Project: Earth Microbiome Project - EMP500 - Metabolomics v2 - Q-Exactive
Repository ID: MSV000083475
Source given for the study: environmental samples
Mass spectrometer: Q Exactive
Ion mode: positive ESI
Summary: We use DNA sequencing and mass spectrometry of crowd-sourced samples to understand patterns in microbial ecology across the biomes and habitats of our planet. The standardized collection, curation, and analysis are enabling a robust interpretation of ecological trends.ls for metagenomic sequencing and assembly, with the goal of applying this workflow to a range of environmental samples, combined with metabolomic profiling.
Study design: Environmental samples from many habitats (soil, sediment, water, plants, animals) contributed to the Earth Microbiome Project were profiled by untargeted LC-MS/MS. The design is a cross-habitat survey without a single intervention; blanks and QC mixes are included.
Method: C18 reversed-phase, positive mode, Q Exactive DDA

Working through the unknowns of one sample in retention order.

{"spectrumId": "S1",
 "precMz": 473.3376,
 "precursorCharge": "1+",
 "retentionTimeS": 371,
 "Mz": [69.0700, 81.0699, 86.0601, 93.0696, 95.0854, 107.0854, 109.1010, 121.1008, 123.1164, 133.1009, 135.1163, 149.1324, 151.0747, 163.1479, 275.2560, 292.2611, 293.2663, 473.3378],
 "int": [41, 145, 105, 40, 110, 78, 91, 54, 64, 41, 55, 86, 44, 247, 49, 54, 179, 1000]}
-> By mass alone: 163.1479 C12H19+, 149.1324 C11H17+, 135.1163 C10H15+, 133.1009 C10H13+, 123.1164 C9H15+, 121.1008 C9H13+, 109.1010 C8H13+, 107.0854 C8H11+, 95.0854 C7H11+, 93.0696 C7H9+, 86.0601 C4H8NO+, 81.0699 C6H9+, 69.0700 C5H9+. No formula scored well. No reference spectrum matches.

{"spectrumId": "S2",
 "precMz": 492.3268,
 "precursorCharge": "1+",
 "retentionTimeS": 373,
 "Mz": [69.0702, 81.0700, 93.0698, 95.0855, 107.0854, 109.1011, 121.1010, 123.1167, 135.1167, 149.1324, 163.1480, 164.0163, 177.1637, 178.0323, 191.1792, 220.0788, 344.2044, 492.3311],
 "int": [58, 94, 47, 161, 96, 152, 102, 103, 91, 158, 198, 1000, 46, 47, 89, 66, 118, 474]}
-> By mass alone: 163.1480 C12H19+, 149.1324 C11H17+, 135.1167 C10H15+, 123.1167 C9H15+, 121.1010 C9H13+, 109.1011 C8H13+, 107.0854 C8H11+, 95.0855 C7H11+, 81.0700 C6H9+, 69.0702 C5H9+. No formula scored well. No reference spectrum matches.

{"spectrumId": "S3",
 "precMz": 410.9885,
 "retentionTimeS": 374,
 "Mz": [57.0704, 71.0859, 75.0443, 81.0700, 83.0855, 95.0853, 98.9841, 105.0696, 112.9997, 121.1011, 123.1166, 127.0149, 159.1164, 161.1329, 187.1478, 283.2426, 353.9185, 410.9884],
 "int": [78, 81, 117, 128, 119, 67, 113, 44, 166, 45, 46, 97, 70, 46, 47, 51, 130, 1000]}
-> By mass alone: 161.1329 C12H17+, 159.1164 C12H15+, 123.1166 C9H15+, 121.1011 C9H13+, 105.0696 C8H9+, 95.0853 C7H11+, 83.0855 C6H11+, 81.0700 C6H9+, 75.0443 C3H7O2+, 71.0859 C5H11+, 57.0704 C4H9+. No formula scored well. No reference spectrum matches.

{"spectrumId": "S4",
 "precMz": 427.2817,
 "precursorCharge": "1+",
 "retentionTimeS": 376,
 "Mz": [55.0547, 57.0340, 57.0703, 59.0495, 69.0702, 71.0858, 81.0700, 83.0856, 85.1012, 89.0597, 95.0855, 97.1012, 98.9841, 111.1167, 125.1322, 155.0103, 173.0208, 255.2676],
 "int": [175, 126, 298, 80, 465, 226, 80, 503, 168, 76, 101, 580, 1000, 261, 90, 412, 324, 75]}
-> Best ion formula, uncertain: C25H40NaO4+. Another ion of the same compound would help confirm this. Estimated probability 0.50.
Peak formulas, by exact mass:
55.0547: C4H7+
57.0340: C3H5O+
57.0703: C4H9+
59.0495: C3H7O+
69.0702: C5H9+
71.0858: C5H11+
81.0700: C6H9+
83.0856: C6H11+
85.1012: C6H13+
95.0855: C7H11+
97.1012: C7H13+
111.1167: C8H15+
125.1322: C9H17+
173.0208: C8H6NaO3+
255.2676: C17H35O+

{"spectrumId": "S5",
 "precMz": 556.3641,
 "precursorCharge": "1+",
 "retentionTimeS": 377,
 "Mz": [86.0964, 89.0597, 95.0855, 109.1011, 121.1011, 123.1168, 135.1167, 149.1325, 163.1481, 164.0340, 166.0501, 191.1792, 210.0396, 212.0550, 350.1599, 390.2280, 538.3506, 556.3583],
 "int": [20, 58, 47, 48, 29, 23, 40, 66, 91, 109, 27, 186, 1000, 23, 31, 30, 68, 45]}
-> Candidate ion formulas, none certain: C33H50NO6+ (score 0.84, explains 100%); C28H55NNaO6S+ (score 0.16, explains 95%). If C33H50NO6+: peaks explained: 538.3506 C33H48NO5+, 210.0396 C9H8NO5+, 191.1792 C14H23+, 164.0340 C8H6NO3+, 163.1481 C12H19+, 149.1325 C11H17+, 109.1011 C8H13+, 95.0855 C7H11+. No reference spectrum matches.

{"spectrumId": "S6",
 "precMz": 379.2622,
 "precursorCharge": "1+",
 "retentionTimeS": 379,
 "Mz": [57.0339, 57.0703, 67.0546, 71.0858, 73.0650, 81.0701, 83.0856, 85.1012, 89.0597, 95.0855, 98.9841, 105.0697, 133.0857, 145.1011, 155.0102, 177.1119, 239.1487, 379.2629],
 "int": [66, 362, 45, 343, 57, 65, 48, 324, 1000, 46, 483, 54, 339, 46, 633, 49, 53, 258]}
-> By mass alone: 133.0857 C6H13O3+, 105.0697 C8H9+, 89.0597 C4H9O2+, 85.1012 C6H13+, 81.0701 C6H9+, 73.0650 C4H9O+, 71.0858 C5H11+, 57.0703 C4H9+, 57.0339 C3H5O+. No formula scored well. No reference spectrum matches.

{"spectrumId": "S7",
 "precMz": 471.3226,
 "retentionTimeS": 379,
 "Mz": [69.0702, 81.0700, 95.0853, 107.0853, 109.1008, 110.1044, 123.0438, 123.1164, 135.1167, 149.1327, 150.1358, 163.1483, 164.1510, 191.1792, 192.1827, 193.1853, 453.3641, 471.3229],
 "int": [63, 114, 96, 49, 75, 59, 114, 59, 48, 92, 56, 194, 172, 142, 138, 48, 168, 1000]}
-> By mass alone: 163.1483 C12H19+, 149.1327 C11H17+, 135.1167 C10H15+, 123.1164 C9H15+, 123.0438 C7H7O2+, 109.1008 C8H13+, 107.0853 C8H11+, 95.0853 C7H11+, 81.0700 C6H9+, 69.0702 C5H9+. No formula scored well. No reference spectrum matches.

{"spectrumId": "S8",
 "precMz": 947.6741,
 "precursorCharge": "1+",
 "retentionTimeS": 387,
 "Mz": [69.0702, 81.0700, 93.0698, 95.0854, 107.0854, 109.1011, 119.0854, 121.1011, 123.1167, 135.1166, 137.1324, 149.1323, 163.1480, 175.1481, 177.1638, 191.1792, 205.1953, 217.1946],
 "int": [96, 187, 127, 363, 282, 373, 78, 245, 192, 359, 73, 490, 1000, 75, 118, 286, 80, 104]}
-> By mass alone: 163.1480 C12H19+, 149.1323 C11H17+, 137.1324 C10H17+, 135.1166 C10H15+, 123.1167 C9H15+, 121.1011 C9H13+, 119.0854 C9H11+, 109.1011 C8H13+, 107.0854 C8H11+, 95.0854 C7H11+, 93.0698 C7H9+, 81.0700 C6H9+, 69.0702 C5H9+. No formula scored well. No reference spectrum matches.

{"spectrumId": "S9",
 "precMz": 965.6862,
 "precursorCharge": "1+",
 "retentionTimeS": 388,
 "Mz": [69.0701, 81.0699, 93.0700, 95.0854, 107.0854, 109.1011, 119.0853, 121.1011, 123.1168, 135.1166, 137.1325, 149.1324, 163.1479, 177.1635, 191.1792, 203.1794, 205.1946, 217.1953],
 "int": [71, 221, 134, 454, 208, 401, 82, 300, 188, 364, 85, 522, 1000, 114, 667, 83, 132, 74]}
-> By mass alone: 163.1479 C12H19+, 149.1324 C11H17+, 137.1325 C10H17+, 135.1166 C10H15+, 123.1168 C9H15+, 121.1011 C9H13+, 119.0853 C9H11+, 109.1011 C8H13+, 107.0854 C8H11+, 95.0854 C7H11+, 93.0700 C7H9+, 81.0699 C6H9+, 69.0701 C5H9+. No formula scored well. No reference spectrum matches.

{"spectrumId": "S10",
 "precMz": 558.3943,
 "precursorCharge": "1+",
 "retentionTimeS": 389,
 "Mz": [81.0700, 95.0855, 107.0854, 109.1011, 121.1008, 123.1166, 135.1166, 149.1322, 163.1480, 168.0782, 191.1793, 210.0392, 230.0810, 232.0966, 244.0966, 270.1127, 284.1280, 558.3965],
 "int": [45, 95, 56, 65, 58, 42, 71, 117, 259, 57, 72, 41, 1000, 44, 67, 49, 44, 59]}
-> Candidate ion formulas, none certain: C37H52NO3+ (score 0.75, explains 93%). If C37H52NO3+: fragments: 284.1280 C17H18NO3+, 270.1127 C16H16NO3+, 244.0966 C14H14NO3+, 232.0966 C13H14NO3+, 230.0810 C13H12NO3+, 191.1793 C14H23+, 163.1480 C12H19+, 149.1322 C11H17+, 135.1166 C10H15+, 123.1166 C9H15+, 121.1008 C9H13+, 109.1011 C8H13+, 107.0854 C8H11+, 95.0855 C7H11+, 81.0700 C6H9+. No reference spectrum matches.

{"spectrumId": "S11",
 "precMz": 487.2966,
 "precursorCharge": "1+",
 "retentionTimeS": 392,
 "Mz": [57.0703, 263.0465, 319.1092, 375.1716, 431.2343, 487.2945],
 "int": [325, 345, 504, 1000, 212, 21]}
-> Tentatively CC(C)(C)c1cc2c(c(C(C)(C)C)c1)OP(=O)(O)Oc1c(cc(C(C)(C)C)cc1C(C)(C)C)C2 (C29H43O4P, [M+H]+). Estimated probability 0.54.
Peak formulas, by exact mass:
57.0703: C4H9+
263.0465: C13H12O4P+
319.1092: C17H20O4P+
375.1716: C21H28O4P+
431.2343: C25H36O4P+ (C4H8 lost)
487.2945: C29H44O4P+ (precursor)
Candidates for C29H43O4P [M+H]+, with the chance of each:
CC(C)(C)c1cc2c(c(C(C)(C)C)c1)OP(=O)(O)Oc1c(cc(C(C)(C)C)cc1C(C)(C)C)C2 54%
CC(C)(C)c1ccc2c(C(C)(C)C)c1Cc1c(C(C)(C)C)ccc(c1C(C)(C)C)OP(=O)(O)O2 4%
COP1(=O)Oc2c(cc(C(C)(C)C)cc2C(C)(C)C)-c2cc(C(C)(C)C)cc(C(C)(C)C)c2O1 4%
CC(C)(C)c1cc2c(c(C(C)(C)C)c1)Cc1c(cc(C(C)(C)C)cc1C(C)(C)C)OP(=O)(O)O2 4%
other 34%

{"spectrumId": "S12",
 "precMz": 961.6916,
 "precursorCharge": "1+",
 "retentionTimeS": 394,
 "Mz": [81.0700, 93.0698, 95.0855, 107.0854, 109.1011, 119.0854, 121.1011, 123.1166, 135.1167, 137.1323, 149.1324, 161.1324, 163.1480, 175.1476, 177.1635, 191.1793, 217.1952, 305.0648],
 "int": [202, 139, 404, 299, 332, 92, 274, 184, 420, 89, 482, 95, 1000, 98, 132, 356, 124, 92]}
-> By mass alone: 163.1480 C12H19+, 161.1324 C12H17+, 149.1324 C11H17+, 137.1323 C10H17+, 135.1167 C10H15+, 123.1166 C9H15+, 121.1011 C9H13+, 119.0854 C9H11+, 109.1011 C8H13+, 107.0854 C8H11+, 95.0855 C7H11+, 93.0698 C7H9+, 81.0700 C6H9+. No formula scored well. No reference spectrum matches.

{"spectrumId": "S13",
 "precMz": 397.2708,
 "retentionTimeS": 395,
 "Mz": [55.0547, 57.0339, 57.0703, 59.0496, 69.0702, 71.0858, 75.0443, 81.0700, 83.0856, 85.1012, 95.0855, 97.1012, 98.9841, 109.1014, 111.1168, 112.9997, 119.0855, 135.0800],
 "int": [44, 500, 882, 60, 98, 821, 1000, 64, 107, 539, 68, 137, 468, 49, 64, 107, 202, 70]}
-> A weak lead: LPA O-16:0, C19H41O6P, [M+H]+. Estimated probability 0.52.
Peak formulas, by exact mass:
55.0547: C4H7+
57.0339: C3H5O+
57.0703: C4H9+
59.0496: C3H7O+
69.0702: C5H9+
71.0858: C5H11+
75.0443: C3H7O2+
81.0700: C6H9+
83.0856: C6H11+
85.1012: C6H13+
95.0855: C7H11+
97.1012: C7H13+
98.9841: H4O4P+
109.1014: C8H13+
111.1168: C8H15+
112.9997: CH6O4P+
119.0855: C9H11+
135.0800: C9H11O+

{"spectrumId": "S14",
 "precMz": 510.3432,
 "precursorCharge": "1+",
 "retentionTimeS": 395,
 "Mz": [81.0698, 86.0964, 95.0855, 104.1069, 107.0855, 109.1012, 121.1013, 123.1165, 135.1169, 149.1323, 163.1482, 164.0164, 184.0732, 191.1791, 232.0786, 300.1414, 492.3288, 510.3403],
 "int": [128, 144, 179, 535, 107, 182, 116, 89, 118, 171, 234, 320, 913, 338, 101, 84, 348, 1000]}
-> By mass alone: 163.1482 C12H19+, 149.1323 C11H17+, 135.1169 C10H15+, 123.1165 C9H15+, 121.1013 C9H13+, 109.1012 C8H13+, 107.0855 C8H11+, 104.1069 C5H14NO+, 95.0855 C7H11+, 86.0964 C5H12N+, 81.0698 C6H9+. No formula scored well. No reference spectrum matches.

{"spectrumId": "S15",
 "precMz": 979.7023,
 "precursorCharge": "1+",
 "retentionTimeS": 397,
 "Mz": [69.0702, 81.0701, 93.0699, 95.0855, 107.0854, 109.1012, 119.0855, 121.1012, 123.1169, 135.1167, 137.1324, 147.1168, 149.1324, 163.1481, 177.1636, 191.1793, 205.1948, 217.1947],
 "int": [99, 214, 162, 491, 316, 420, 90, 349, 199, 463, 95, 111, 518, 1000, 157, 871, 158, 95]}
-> By mass alone: 163.1481 C12H19+, 149.1324 C11H17+, 147.1168 C11H15+, 137.1324 C10H17+, 135.1167 C10H15+, 123.1169 C9H15+, 121.1012 C9H13+, 119.0855 C9H11+, 109.1012 C8H13+, 107.0854 C8H11+, 95.0855 C7H11+, 93.0699 C7H9+, 81.0701 C6H9+, 69.0702 C5H9+. No formula scored well. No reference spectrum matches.

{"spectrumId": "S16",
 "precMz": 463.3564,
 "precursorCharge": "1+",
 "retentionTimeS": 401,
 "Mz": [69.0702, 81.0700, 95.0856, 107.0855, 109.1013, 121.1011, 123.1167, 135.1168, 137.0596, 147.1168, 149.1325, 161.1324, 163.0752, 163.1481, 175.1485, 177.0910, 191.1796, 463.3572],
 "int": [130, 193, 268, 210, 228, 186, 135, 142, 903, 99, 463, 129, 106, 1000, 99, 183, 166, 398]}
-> Best ion formula, uncertain: C32H47O2+. Estimated probability 0.80.
Peak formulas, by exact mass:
69.0702: C5H9+
81.0700: C6H9+
95.0856: C7H11+
107.0855: C8H11+
109.1013: C8H13+
121.1011: C9H13+
123.1167: C9H15+
135.1168: C10H15+
137.0596: C8H9O2+
147.1168: C11H15+
149.1325: C11H17+
161.1324: C12H17+
163.0752: C10H11O2+
163.1481: C12H19+
175.1485: C13H19+
177.0910: C11H13O2+
191.1796: C14H23+
463.3572: C32H47O2+ (precursor)

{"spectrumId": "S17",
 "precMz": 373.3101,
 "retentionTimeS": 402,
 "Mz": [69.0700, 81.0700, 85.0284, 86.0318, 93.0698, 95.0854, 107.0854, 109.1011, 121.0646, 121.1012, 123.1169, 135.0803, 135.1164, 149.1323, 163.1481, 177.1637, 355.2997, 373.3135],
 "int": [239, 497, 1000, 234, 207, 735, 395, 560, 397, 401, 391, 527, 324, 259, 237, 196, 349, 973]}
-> Neutral losses: H2O to 355.2997. By mass alone: 163.1481 C12H19+, 149.1323 C11H17+, 135.1164 C10H15+, 135.0803 C9H11O+, 123.1169 C9H15+, 121.1012 C9H13+, 121.0646 C8H9O+, 109.1011 C8H13+, 107.0854 C8H11+, 95.0854 C7H11+, 93.0698 C7H9+, 85.0284 C4H5O2+, 81.0700 C6H9+, 69.0700 C5H9+. No formula scored well. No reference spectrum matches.

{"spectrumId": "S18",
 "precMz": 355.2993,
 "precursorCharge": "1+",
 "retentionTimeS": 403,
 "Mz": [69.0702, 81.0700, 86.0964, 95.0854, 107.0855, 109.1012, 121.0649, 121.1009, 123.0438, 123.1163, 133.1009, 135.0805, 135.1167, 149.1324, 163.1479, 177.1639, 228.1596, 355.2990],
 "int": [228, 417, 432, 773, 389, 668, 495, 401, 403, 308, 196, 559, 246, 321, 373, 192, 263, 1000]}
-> By mass alone: 163.1479 C12H19+, 149.1324 C11H17+, 135.1167 C10H15+, 135.0805 C9H11O+, 133.1009 C10H13+, 123.1163 C9H15+, 123.0438 C7H7O2+, 121.1009 C9H13+, 121.0649 C8H9O+, 109.1012 C8H13+, 107.0855 C8H11+, 95.0854 C7H11+, 86.0964 C5H12N+, 81.0700 C6H9+, 69.0702 C5H9+. No formula scored well. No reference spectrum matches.

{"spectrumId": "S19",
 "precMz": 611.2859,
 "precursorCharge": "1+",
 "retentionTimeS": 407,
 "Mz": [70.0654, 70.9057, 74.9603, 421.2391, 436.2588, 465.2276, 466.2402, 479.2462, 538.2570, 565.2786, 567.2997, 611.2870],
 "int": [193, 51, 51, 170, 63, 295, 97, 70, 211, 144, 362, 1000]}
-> C35H39N4O6+; most likely C35H38N4O6 as [M+H]+. No structure assigned. Estimated probability 0.92.
Peak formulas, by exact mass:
70.0654: C4H8N+
421.2391: C28H29N4+
436.2588: C26H34N3O3+
466.2402: C34H30N2+•
479.2462: C32H33NO3+•
565.2786: C34H37N4O4+ (CH2O2 lost)
611.2870: C35H39N4O6+ (precursor)
Candidates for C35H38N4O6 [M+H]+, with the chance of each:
CCC1=C(C)C2=NC1=CC1=NC(=C(CC(=O)OC)C3=NC(=CC4=NC(=C2)C(CC)=C4C)C(C)C3CCC(=O)O)C(C(=O)O)=C1C (in silico) 6%
CCC1c2cc3[nH]c4c(c3C)C(=O)C(C(=O)O)c4c3nc(cc4[nH]c(cc(n2)C1C)c(C(C)=O)c4C)C(C)C3CCC(=O)OC 6%
other 88%

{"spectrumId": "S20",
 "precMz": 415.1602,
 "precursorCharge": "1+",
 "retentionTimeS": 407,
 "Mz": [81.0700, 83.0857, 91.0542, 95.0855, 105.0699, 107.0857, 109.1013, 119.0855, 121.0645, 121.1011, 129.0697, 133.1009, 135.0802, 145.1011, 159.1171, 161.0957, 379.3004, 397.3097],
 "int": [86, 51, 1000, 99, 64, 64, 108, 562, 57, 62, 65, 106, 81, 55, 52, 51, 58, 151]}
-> Neutral losses: C12H20O10 to 91.0542. Candidate ion formulas, none certain: C19H27O10+ (score 0.77, explains 90%); C23H28ClN2OS+ (score 0.09, explains 90%). The first would be C19H26O10 as [M+H]+. If C19H27O10+: main product ions: 161.0957 C11H13O+, 159.1171 C12H15+, 145.1011 C11H13+, 135.0802 C9H11O+, 133.1009 C10H13+, 129.0697 C10H9+, 121.1011 C9H13+, 121.0645 C8H9O+, 119.0855 C9H11+, 109.1013 C8H13+, 107.0857 C8H11+, 105.0699 C8H9+, 95.0855 C7H11+, 91.0542 C7H7+, 83.0857 C6H11+, 81.0700 C6H9+. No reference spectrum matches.

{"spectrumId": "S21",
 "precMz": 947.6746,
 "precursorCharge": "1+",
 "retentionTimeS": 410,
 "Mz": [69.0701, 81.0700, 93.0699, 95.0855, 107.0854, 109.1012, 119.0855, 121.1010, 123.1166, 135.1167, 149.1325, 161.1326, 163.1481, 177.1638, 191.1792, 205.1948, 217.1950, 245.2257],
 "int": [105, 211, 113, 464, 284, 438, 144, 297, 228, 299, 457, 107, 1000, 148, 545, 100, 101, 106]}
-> By mass alone: 163.1481 C12H19+, 161.1326 C12H17+, 149.1325 C11H17+, 135.1167 C10H15+, 123.1166 C9H15+, 121.1010 C9H13+, 119.0855 C9H11+, 109.1012 C8H13+, 107.0854 C8H11+, 95.0855 C7H11+, 93.0699 C7H9+, 81.0700 C6H9+, 69.0701 C5H9+. No formula scored well. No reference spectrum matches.

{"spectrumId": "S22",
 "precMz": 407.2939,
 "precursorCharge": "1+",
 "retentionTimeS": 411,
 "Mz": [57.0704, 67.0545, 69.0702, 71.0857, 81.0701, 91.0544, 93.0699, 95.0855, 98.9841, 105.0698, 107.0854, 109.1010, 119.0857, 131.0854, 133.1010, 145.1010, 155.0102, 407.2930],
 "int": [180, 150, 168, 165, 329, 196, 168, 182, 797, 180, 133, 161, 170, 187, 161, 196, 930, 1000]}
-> Best ion formula, uncertain: C28H39O2+. Another ion of the same compound would help confirm this. Estimated probability 0.80.
Peak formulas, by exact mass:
57.0704: C4H9+
67.0545: C5H7+
69.0702: C5H9+
71.0857: C5H11+
81.0701: C6H9+
91.0544: C7H7+
93.0699: C7H9+
95.0855: C7H11+
105.0698: C8H9+
107.0854: C8H11+
109.1010: C8H13+
119.0857: C9H11+
131.0854: C10H11+
133.1010: C10H13+
145.1010: C11H13+
407.2930: C28H39O2+ (precursor)

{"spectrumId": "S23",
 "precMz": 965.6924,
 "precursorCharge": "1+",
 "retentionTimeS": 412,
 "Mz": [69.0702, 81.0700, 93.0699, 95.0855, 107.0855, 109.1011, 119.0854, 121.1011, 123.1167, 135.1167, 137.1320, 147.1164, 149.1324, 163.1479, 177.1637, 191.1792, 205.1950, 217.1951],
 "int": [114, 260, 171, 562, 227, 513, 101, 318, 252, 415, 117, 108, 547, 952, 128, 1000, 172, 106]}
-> By mass alone: 163.1479 C12H19+, 149.1324 C11H17+, 147.1164 C11H15+, 137.1320 C10H17+, 135.1167 C10H15+, 123.1167 C9H15+, 121.1011 C9H13+, 119.0854 C9H11+, 109.1011 C8H13+, 107.0855 C8H11+, 95.0855 C7H11+, 93.0699 C7H9+, 81.0700 C6H9+, 69.0702 C5H9+. No formula scored well. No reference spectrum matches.

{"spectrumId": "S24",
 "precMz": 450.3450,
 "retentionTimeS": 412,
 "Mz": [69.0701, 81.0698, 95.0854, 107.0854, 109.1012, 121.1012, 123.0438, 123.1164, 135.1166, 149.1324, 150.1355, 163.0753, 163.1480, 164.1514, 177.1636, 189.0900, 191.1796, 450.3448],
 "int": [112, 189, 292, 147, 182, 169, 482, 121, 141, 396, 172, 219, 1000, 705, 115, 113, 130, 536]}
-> Best ion formula, uncertain: C31H45O2+. The selected precursor is its M+1 isotope peak. Estimated probability 0.83.

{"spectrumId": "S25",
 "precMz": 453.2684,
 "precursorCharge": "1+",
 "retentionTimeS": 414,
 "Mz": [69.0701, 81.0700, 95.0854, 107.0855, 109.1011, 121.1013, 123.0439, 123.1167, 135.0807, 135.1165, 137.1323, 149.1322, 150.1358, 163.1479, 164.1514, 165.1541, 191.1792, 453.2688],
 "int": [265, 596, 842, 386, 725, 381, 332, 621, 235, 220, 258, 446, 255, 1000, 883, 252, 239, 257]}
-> Best ion formula, uncertain: C25H41O5S+. Estimated probability 0.58.
Peak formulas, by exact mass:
69.0701: C5H9+
81.0700: C6H9+
95.0854: C7H11+
107.0855: C8H11+
109.1011: C8H13+
121.1013: C9H13+
123.0439: C7H7O2+
123.1167: C9H15+
135.0807: C9H11O+
135.1165: C10H15+
137.1323: C10H17+
149.1322: C11H17+
163.1479: C12H19+
191.1792: C14H23+
453.2688: C25H41O5S+ (precursor)
Candidates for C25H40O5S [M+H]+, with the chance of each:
halisulfate-7, CC1CCC2C(=CCCC2(C)C)C1(C)CCC(CCCc1ccoc1)COS(=O)(=O)O 10%
CC(=CCCC(CCCc1ccoc1)COS(=O)(=O)O)CCC1(C)C(C)=CCCC1C 5%
CC1=CCC2C(C)(C)CCCC2(C)C1CC(OS(=O)(=O)O)C(C)CCCc1ccoc1 4%
C=C1CCCC2C1(C)CCC(C)C2(C)CCC(CCCc1ccoc1)COS(=O)(=O)O 3%
other 78%
